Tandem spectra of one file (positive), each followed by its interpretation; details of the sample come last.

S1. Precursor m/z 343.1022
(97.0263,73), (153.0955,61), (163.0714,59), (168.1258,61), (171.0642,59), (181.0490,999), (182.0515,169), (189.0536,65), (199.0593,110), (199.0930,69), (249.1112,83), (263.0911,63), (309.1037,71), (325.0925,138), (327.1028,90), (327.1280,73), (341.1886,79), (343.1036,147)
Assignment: Ion formula probably C15H19O9+. Estimated probability 0.57. Elutes at 173 s.
Fragment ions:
- 343.1036 = C15H19O9+ precursor
- 325.0925 = C15H17O8+
- 263.0911 = C14H15O5+
- 199.0593 = C9H11O5+
- 189.0536 = C11H9O3+
- 181.0490 = C9H9O4+
- 171.0642 = C8H11O4+

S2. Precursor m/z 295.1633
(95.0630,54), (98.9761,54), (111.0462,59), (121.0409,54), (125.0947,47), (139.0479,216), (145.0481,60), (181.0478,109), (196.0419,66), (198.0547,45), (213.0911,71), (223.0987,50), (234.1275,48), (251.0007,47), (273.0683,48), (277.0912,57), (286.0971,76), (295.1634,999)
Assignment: The ion is C15H23N2O4+. A better scan would help confirm this. Elutes at 173 s.

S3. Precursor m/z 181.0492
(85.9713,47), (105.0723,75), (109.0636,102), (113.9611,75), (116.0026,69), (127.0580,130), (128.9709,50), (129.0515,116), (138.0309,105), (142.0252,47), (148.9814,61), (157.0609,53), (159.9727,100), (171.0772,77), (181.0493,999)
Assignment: The ion is C9H9O4+. A better scan would help confirm this. Elutes at 173 s.

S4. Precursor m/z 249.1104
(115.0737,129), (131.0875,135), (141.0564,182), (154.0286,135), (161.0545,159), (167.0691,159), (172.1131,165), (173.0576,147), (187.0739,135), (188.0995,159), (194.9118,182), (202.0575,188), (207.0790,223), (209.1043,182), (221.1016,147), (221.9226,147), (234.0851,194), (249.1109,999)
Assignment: Ion formula probably C14H17O4+. A better scan would help confirm this. Much of the strong signal is not assigned to this ion. Elutes at 174 s.

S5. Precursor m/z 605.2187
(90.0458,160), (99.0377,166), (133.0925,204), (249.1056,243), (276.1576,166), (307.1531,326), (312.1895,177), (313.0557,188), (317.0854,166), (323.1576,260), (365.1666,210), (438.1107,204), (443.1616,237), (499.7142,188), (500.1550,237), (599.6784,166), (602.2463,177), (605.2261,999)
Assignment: Tentatively Lyoniresinol 9'-glucoside, COc1cc(C2c3c(cc(OC)c(O)c3OC)CC(CO)C2COC2OC(CO)C(O)C(O)C2O)cc(OC)c1O or a related isomer (C28H38O13, [M+Na]+). A better scan would help confirm this. Estimated probability 0.51. Elutes at 175 s.
Structure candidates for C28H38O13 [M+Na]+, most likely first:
- 51% Lyoniresinol 9'-glucoside, COc1cc(C2c3c(cc(OC)c(O)c3OC)CC(CO)C2COC2OC(CO)C(O)C(O)C2O)cc(OC)c1O
- 5% COc1cc(CC2COC(c3cc(OC)c(O)c(OC)c3)C2COC2OC(CO)C(O)C(O)C2O)cc(OC)c1O
- 3% COc1cc(C2c3cc(OC)c(OC)c(O)c3CC(CO)C2CO)cc(OC)c1OC1OC(CO)C(O)C(O)C1O
- 41% none of these

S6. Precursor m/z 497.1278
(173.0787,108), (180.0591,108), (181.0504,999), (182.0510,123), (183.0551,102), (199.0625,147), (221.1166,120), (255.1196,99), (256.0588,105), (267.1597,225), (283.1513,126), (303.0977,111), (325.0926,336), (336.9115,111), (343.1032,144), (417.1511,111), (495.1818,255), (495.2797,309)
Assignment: Ion formula probably C22H25O13+. Estimated probability 0.59. Elutes at 177 s.
Fragment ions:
- 343.1032 = C15H19O9+
- 325.0926 = C15H17O8+
- 255.1196 = C20H15+
- 221.1166 = C13H17O3+
- 199.0625 = C9H11O5+
- 181.0504 = C9H9O4+

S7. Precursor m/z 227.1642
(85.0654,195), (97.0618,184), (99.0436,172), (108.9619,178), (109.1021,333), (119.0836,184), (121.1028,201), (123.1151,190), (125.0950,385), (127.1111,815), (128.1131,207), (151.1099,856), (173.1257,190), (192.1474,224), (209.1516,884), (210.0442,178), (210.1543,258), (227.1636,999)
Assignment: The ion is C13H23O3+. Elutes at 179 s.

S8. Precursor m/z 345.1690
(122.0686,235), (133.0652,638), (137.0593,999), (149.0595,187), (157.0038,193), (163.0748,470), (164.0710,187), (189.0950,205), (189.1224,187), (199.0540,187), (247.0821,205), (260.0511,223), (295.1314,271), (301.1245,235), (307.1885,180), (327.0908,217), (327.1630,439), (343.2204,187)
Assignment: The ion is C20H25O5+. Much of the strong signal is not assigned to this ion. Elutes at 179 s.

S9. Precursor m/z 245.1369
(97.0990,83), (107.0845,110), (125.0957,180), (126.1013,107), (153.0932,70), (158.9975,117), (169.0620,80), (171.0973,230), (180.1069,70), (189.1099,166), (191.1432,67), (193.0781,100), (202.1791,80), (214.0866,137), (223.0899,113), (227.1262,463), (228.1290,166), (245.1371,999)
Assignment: The ion is C12H21O5+. A better scan would help confirm this. Elutes at 181 s.

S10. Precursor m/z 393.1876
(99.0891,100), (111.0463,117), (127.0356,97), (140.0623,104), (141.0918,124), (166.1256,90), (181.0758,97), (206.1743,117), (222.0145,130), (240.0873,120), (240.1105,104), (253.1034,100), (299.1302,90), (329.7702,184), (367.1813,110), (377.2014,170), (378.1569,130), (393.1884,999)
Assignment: Ion formula probably C19H30NaO7+. This ion alone may not settle the call. Elutes at 182 s.

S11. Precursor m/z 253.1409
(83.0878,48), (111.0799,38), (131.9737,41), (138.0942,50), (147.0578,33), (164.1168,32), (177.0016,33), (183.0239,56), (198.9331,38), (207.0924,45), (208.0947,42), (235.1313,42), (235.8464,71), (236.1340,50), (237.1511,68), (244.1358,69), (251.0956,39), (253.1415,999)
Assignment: Ion formula probably C12H22NaO4+. A better scan would help confirm this. Elutes at 183 s.

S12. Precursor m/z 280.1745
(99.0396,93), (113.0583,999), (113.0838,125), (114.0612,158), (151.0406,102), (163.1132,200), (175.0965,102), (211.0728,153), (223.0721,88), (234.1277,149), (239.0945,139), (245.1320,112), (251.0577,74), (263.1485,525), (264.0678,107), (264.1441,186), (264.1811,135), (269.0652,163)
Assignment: Ion formula probably C12H26NO6+. A better scan would help confirm this. Estimated probability 0.75. Elutes at 183 s.
Fragment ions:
- 264.1441 = C11H22NO6+
- 263.1485 = C12H23O6+
- 175.0965 = C8H15O4+
- 163.1132 = C11H15O+
- 151.0406 = C8H7O3+
- 113.0583 = C6H9O2+

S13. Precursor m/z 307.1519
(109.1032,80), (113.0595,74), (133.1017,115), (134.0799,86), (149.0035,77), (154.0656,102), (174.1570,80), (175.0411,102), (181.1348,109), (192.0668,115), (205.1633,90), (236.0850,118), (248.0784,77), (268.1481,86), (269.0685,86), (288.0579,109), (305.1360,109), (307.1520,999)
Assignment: Ion formula probably C17H23O5+. A better scan would help confirm this. Elutes at 183 s.

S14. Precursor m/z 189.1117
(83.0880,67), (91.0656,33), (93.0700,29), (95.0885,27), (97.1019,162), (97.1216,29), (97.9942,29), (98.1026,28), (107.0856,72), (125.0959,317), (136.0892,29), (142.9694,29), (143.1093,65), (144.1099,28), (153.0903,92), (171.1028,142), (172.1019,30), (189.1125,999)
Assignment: Likely formula C9H16O4 ([M+H]+, ion C9H17O4+). A better scan would help confirm this. Estimated probability 0.91. Elutes at 187 s.
Fragment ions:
- 189.1125 = C9H17O4+ precursor
- 171.1028 = C9H15O3+
- 153.0903 = C9H13O2+
- 125.0959 = C8H13O+
- 107.0856 = C8H11+
- 97.1019 = C7H13+
- 93.0700 = C7H9+
Structure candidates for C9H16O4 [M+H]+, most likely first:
- 36% Azelaic acid, O=C(O)CCCCCCCC(=O)O
- 64% none of these

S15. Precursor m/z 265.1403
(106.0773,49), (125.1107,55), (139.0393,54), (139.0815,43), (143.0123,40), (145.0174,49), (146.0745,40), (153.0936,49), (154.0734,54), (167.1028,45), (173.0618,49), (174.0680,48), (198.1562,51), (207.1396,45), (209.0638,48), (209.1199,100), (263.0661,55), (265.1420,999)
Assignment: Ion formula probably C15H21O4+. This ion alone may not settle the call. Elutes at 188 s.

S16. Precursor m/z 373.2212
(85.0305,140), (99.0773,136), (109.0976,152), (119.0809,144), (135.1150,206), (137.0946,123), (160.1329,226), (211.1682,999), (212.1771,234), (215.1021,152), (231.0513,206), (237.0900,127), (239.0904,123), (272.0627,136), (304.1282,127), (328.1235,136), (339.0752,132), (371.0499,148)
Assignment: Ion formula probably C19H33O7+. Much of the strong signal is not assigned to this ion. Elutes at 189 s.

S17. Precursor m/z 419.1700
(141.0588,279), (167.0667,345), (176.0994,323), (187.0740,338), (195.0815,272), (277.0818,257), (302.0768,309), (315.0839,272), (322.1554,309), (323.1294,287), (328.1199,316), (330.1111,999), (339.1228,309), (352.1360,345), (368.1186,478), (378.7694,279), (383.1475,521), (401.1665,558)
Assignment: [M+H]+ of C22H26O8; best candidate, uncertain: syringaresinol, COc1cc(C2OCC3C(c4cc(OC)c(O)c(OC)c4)OCC23)cc(OC)c1O. Much of the strong signal is not assigned to this ion. Elutes at 189 s.

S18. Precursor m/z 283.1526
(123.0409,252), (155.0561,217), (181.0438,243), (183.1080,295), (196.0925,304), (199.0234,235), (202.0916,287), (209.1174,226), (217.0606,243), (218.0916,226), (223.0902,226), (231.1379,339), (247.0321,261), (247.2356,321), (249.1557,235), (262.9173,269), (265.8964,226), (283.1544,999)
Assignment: Ion formula probably C15H23O5+. A better scan would help confirm this. Much of the strong signal is not assigned to this ion. Elutes at 189 s.

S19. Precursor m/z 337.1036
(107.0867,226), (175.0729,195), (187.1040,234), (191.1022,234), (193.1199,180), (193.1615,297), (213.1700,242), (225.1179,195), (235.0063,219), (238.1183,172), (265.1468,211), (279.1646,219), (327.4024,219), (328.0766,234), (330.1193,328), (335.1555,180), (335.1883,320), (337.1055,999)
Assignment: Ion formula probably C18H18NaO5+. This ion alone may not settle the call. Much of the strong signal is not assigned to this ion. Elutes at 189 s.

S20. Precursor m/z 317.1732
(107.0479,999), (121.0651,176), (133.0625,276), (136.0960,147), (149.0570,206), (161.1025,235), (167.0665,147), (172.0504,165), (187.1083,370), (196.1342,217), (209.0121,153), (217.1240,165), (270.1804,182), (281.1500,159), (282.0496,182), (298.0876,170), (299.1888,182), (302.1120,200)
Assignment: Ion formula probably C19H25O4+. A better scan would help confirm this. Much of the strong signal is not assigned to this ion. Elutes at 190 s.

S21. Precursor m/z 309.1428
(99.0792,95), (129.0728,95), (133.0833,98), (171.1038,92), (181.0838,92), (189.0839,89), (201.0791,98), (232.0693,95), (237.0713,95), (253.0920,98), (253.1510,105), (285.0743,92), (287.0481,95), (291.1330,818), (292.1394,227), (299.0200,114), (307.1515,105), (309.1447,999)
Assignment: Likely formula C15H20N2O5 ([M+H]+, ion C15H21N2O5+). A better scan would help confirm this. Estimated probability 0.77. Elutes at 193 s.
Fragment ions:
- 309.1447 = C15H21N2O5+ precursor
- 291.1330 = C15H19N2O4+
- 181.0838 = C5H13N2O5+
- 99.0792 = C6H11O+

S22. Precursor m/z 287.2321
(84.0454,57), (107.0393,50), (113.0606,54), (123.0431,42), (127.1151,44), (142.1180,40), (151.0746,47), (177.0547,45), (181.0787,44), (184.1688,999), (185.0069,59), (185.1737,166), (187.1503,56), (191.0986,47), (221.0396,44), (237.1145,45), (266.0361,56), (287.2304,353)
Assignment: The ion is C15H31N2O3+. A better scan would help confirm this. Estimated probability 0.90. Elutes at 196 s.
Fragment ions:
- 287.2304 = C15H31N2O3+ precursor
- 187.1503 = C14H19+
- 184.1688 = C11H22NO+
- 151.0746 = C9H11O2+
- 123.0431 = C7H7O2+
- 113.0606 = C6H9O2+
- 84.0454 = C4H6NO+
Structure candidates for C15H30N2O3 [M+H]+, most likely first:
- 19% carboxymethyl-dimethyl-[3-(octanoylamino)propyl]azanium, CCCCCCCC(=O)NCCC[N+](C)(C)CC(=O)[O-]
- 81% none of these

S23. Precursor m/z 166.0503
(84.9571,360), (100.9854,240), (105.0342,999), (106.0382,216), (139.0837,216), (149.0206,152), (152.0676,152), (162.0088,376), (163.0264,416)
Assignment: Ion formula probably C8H8NO3+. Elutes at 196 s.

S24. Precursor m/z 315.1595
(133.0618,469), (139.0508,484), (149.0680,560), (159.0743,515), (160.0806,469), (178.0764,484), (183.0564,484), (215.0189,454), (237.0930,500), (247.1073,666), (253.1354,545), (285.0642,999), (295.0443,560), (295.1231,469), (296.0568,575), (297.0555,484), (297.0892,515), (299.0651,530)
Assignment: Ion formula probably C19H23O4+. A better scan would help confirm this. Much of the strong signal is not assigned to this ion. Elutes at 197 s.

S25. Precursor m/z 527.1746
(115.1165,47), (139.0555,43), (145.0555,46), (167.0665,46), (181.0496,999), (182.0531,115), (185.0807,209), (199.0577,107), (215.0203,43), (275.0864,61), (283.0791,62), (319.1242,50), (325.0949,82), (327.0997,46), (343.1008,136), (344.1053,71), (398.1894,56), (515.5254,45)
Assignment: Likely formula C24H30O13 ([M+H]+, ion C24H31O13+). Estimated probability 0.86. Elutes at 197 s.
Fragment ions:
- 343.1008 = C15H19O9+
- 325.0949 = C15H17O8+
- 319.1242 = C10H23O11+
- 283.0791 = C13H15O7+
- 215.0203 = C8H7O7+
- 185.0807 = C9H13O4+
- 181.0496 = C9H9O4+
- 139.0555 = C11H7+
Structure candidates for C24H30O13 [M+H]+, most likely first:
- 21% COc1cc(C(=O)OCC2OC(Oc3cc(OC)c(OC)c(OC)c3)C(O)C(O)C2O)cc(OC)c1O
- 3% COc1cc(OC)c(OC2OC(COC(=O)c3cc(OC)c(O)c(OC)c3)C(O)C(O)C2O)c(OC)c1 (in silico)
- 76% none of these

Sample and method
Organism: Homo sapiens
Mass spectrometer: maXis
Preparation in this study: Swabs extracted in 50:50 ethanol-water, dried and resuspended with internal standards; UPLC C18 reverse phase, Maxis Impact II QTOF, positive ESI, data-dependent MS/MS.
Material: skin swab, armpit
Clinical group: healthy
Method: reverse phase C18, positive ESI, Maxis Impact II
Time: Week 5
Study: Lululemon clothes study
